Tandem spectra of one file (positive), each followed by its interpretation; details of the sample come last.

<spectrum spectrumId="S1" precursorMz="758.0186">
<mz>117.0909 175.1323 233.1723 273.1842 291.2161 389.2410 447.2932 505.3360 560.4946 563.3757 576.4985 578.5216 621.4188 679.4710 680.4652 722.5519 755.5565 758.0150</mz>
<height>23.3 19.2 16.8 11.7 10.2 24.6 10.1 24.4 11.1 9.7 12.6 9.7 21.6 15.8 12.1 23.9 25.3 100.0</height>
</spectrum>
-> Fragments with one fitting formula: 117.0909 C6H13O2+. RT = 9.4 min

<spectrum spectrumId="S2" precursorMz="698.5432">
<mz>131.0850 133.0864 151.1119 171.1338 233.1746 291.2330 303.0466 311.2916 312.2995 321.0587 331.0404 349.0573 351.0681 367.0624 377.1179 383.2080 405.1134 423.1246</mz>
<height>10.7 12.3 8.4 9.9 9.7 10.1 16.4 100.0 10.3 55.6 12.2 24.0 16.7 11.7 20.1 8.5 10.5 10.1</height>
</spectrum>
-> Tentative composition C36H76NO11+. This scan alone may not settle the call. RT = 9.4 min

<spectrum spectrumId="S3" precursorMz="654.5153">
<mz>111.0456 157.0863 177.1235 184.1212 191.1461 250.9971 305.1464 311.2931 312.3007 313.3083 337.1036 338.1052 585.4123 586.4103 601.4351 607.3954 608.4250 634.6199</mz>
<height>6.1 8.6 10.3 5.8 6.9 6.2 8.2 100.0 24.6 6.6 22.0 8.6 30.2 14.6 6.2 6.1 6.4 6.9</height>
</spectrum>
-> Tentative composition C34H72NO10+. This scan alone may not settle the call. RT = 9.5 min.
Structure candidates for C34H68O10 [M+NH4]+, most likely first: 0.24 CCCCCCCCCCCCCCCCCC(=O)OCCOCCOCCOCCOCCOCCOCCOCCO | 0.76 not listed

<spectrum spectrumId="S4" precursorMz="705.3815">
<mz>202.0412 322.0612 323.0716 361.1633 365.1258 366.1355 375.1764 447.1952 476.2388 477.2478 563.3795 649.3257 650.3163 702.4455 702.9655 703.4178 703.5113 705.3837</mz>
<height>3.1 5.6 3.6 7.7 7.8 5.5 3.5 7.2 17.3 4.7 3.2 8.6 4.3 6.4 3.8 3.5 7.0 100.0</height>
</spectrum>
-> Tentative composition C36H58NaO12+. This scan alone may not settle the call. RT = 9.5 min

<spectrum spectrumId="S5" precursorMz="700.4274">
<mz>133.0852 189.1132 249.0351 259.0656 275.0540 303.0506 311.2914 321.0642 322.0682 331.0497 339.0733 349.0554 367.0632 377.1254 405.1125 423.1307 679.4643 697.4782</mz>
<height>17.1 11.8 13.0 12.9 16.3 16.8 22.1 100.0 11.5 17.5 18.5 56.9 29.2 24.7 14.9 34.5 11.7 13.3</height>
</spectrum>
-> Tentative composition C36H62NO12+. This scan alone may not settle the call. RT = 9.5 min

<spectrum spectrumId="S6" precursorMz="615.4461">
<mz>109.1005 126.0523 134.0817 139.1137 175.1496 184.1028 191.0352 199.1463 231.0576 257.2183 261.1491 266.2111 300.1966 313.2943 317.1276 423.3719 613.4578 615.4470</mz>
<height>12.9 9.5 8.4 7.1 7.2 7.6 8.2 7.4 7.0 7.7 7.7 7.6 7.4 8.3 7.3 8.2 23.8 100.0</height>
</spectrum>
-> Fragments with one fitting formula: 109.1005 C8H13+. RT = 9.5 min

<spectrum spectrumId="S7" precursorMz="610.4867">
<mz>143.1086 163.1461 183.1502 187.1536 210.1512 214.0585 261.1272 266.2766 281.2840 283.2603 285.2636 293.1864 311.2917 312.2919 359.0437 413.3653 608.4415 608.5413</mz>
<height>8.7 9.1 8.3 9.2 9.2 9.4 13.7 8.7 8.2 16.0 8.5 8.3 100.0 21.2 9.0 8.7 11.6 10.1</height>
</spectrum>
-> Composition C32H68NO9+; not identified further. This scan alone may not settle the call. RT = 9.5 min

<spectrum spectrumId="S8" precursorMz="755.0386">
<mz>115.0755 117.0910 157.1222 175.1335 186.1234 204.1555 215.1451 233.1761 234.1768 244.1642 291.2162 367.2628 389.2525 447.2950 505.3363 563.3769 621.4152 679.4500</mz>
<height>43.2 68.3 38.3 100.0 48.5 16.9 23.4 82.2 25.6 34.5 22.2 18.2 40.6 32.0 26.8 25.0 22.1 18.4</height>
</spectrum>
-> Fragments with one fitting formula: 157.1222 C9H17O2+, 117.0910 C6H13O2+, 115.0755 C6H11O2+. RT = 9.5 min

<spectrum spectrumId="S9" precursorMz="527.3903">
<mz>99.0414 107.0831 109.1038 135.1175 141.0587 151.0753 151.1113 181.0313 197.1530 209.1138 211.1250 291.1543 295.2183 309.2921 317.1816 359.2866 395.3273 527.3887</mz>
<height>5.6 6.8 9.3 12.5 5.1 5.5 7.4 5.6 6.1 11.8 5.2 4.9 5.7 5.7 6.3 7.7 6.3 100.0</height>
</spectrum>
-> Composition C28H56NaO7+; not identified further. Another ion of the same compound would help confirm this. RT = 9.6 min

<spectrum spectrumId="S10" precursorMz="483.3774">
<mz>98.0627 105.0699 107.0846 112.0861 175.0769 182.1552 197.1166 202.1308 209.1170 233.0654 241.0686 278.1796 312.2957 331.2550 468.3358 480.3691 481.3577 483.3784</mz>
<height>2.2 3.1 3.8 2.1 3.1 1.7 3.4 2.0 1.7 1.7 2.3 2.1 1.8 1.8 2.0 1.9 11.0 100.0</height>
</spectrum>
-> Tentative composition C30H52NaO3+. This scan alone may not settle the call. RT = 9.6 min

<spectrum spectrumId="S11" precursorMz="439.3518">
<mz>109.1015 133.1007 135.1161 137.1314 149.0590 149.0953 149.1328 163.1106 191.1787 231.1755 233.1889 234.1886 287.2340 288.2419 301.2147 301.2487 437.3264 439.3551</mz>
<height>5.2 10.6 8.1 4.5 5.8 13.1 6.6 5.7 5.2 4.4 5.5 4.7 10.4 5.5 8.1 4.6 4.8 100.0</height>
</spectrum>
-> Fragments with one fitting formula: 149.1328 C11H17+, 137.1314 C10H17+, 135.1161 C10H15+, 133.1007 C10H13+, 109.1015 C8H13+. RT = 9.6 min

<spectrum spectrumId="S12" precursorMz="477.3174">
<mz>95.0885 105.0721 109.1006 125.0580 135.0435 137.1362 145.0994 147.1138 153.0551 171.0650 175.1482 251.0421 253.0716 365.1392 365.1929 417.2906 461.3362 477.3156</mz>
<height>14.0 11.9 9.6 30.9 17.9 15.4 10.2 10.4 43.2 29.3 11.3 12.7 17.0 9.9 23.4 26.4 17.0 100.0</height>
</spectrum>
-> Tentative composition C26H46NaO6+. This scan alone may not settle the call. RT = 9.6 min

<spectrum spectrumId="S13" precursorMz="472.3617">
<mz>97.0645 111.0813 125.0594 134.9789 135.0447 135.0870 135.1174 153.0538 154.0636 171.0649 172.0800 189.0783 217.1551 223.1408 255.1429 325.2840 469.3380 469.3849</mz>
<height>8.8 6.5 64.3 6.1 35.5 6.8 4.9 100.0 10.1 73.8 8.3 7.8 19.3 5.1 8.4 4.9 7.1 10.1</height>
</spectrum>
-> Ion C26H50NO6+, likely [M+NH4]+ of C26H46O6; structure open. This scan alone may not settle the call. RT = 9.6 min

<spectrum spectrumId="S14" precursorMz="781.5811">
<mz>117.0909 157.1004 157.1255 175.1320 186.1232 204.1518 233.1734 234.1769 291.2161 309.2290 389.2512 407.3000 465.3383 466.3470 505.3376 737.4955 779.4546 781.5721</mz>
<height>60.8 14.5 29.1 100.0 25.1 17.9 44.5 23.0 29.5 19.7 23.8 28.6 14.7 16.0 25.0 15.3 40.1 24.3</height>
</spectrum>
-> Fragments with one fitting formula: 157.1004 C12H13+, 117.0909 C6H13O2+. RT = 9.7 min

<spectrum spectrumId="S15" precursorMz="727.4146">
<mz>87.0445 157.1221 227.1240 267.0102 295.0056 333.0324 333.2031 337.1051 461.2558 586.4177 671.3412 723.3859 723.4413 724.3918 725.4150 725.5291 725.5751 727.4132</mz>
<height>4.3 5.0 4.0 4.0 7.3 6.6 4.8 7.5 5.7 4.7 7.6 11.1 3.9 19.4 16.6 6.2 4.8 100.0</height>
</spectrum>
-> Fragments with one fitting formula: 157.1221 C9H17O2+, 87.0445 C4H7O2+. RT = 9.7 min

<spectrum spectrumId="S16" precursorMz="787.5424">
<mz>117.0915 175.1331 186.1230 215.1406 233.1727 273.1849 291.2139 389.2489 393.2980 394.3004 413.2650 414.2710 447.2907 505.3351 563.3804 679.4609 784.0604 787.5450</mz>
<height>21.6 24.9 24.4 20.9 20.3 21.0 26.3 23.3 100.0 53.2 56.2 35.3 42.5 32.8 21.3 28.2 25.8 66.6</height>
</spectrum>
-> Fragments with one fitting formula: 117.0915 C6H13O2+. RT = 9.7 min

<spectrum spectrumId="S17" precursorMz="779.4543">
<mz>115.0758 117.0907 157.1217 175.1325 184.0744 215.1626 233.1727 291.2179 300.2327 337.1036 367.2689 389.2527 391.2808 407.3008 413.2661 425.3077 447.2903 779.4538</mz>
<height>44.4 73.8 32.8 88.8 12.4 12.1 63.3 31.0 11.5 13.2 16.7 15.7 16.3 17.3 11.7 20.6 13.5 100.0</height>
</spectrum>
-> Fragments with one fitting formula: 117.0907 C6H13O2+, 115.0758 C6H11O2+. RT = 9.8 min

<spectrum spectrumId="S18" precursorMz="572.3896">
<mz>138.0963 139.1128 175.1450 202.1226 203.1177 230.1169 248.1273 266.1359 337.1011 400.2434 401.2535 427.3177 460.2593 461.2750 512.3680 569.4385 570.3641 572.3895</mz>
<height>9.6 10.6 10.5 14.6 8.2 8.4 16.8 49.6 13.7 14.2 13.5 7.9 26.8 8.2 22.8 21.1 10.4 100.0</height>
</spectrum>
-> Neutral losses: C2H4O2 to 512.3680. RT = 9.8 min

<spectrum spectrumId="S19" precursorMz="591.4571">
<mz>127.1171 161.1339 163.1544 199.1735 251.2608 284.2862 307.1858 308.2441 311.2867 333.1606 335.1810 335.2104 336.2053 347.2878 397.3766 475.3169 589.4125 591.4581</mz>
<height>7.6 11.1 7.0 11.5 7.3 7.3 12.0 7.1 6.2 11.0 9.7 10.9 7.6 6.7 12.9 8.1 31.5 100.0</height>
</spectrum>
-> Tentative composition C34H64NaO6+. This scan alone may not settle the call. RT = 9.8 min

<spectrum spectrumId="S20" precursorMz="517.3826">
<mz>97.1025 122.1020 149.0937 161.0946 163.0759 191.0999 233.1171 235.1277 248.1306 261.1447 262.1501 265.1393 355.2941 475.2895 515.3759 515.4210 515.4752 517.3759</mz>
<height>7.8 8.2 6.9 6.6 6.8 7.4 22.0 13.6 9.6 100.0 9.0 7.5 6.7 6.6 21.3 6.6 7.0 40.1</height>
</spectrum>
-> Ion C30H54NaO5+, likely [M+Na]+ of C30H54O5; structure open. This scan alone may not settle the call. RT = 9.8 min

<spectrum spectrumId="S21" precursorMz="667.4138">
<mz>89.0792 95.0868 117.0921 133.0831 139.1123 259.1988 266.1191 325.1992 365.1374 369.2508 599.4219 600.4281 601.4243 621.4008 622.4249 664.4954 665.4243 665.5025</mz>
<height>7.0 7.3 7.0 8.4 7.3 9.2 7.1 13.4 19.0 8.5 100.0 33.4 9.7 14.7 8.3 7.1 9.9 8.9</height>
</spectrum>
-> Tentative composition C38H60NaO8+. This scan alone may not settle the call. Some main peaks are unassigned, so the spectrum may be mixed. RT = 9.9 min

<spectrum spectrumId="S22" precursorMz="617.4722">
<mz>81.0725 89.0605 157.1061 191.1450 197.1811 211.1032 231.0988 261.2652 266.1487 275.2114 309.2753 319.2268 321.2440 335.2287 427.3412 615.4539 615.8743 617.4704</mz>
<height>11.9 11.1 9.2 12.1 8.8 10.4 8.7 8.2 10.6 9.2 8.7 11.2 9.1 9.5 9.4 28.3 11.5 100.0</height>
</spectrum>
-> Tentative composition C36H66NaO6+. This scan alone may not settle the call. RT = 9.9 min

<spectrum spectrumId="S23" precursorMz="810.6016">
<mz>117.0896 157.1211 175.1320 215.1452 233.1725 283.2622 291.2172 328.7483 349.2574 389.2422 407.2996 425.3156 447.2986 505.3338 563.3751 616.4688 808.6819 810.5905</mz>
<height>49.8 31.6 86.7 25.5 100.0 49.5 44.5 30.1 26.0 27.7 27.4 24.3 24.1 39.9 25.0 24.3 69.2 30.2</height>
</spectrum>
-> Tentative composition C46H85NO8P+. This scan alone may not settle the call. RT = 9.9 min

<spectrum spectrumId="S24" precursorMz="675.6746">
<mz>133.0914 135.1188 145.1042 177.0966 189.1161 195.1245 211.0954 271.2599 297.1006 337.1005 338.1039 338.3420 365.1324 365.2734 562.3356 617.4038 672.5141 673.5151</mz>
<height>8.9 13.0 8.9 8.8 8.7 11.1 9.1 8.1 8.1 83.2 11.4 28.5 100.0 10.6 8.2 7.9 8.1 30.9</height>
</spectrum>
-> Composition C44H87N2O2+; not identified further. This scan alone may not settle the call. RT = 9.9 min

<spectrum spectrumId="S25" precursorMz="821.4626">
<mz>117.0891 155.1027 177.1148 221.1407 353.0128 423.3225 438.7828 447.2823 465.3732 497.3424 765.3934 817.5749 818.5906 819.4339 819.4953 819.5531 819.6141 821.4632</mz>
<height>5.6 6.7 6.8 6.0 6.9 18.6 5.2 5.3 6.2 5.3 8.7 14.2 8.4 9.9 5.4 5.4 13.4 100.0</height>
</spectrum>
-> Tentative composition C42H70NaO14+. This scan alone may not settle the call. RT = 9.9 min

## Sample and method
Organism: Homo sapiens
Acquired on: maXis
Study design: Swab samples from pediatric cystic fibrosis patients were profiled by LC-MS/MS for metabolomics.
Clinical group: pediatric cystic fibrosis
Method: maXis LC-MS/MS
Data set: Pediatric CF samples
Tags: Cystic fibrosis, pediatric
